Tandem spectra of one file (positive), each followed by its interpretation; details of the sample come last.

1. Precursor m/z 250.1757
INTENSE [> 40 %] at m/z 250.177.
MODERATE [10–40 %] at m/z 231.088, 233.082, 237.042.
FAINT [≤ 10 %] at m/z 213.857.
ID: Composition C13H25NNaO2+; not identified further. Another ion of the same compound would help confirm this. tR 4.5 min.

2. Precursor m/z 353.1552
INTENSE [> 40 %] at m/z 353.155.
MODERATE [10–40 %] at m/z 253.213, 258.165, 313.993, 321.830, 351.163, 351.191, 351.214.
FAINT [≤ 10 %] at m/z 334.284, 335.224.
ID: Ion formula probably C16H26NaO7+. Another ion of the same compound would help confirm this. tR 4.6 min.

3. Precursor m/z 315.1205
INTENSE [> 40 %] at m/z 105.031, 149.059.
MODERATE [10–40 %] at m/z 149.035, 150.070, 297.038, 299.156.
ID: Ion C16H20NaO5+, likely [M+Na]+ of C16H20O5; structure open. Confidence 0.72. tR 4.8 min.
Possible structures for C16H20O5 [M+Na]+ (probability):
  0.43 2-[2-(2-prop-2-ynoxyethoxy)ethoxy]ethyl benzoate, C#CCOCCOCCOCCOC(=O)c1ccccc1
  0.57 something else
Assigned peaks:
  m/z 105.031 C5H6NaO+

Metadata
Mass spectrometer: maXis
Run type: blank
Method: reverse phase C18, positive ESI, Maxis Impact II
Dataset: Lululemon clothes study
